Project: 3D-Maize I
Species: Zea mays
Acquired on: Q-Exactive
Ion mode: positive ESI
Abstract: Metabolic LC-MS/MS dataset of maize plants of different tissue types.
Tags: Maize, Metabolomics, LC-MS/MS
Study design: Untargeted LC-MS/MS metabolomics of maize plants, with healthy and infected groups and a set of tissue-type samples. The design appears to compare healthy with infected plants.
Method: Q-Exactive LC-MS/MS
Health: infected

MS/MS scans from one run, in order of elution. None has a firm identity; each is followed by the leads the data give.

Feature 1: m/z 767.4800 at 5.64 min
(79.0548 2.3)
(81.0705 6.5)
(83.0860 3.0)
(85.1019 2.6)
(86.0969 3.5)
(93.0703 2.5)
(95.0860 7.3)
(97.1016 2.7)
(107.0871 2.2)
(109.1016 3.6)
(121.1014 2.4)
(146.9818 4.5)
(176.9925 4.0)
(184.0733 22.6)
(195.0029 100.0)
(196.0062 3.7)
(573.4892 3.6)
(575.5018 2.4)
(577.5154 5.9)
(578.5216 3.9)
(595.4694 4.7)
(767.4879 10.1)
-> Best ion formula, uncertain: C40H73NaO10P+.
Peaks: 767.4879 precursor; 195.0029 C3H9NaO6P+; 184.0733 C9H12O4+•; 146.9818 C2H5NaO4P+; 95.0860 C7H11+; 81.0705 C6H9+

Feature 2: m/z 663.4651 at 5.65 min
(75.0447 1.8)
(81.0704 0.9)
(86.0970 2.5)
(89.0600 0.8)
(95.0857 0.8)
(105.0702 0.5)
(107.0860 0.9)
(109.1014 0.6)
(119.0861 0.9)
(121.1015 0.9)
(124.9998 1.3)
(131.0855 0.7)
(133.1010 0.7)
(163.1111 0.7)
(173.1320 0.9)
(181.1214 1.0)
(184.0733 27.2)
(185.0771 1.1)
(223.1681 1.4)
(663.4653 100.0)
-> By mass alone: 86.0970 C5H12N+, 75.0447 C3H7O2+. Formula: undetermined. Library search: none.

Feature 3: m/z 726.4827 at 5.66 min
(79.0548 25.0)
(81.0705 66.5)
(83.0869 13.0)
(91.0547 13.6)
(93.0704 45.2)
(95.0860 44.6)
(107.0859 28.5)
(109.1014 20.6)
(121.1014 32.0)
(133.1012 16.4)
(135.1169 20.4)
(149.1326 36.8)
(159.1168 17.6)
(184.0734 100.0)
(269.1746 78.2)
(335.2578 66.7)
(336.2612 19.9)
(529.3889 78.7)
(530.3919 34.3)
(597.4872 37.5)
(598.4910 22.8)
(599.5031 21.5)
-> By mass alone: 159.1168 C12H15+, 149.1326 C11H17+, 135.1169 C10H15+, 133.1012 C10H13+, 121.1014 C9H13+, 109.1014 C8H13+, 107.0859 C8H11+, 95.0860 C7H11+, 93.0704 C7H9+, 91.0547 C7H7+, 81.0705 C6H9+, 79.0548 C6H7+. Formula: undetermined. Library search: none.
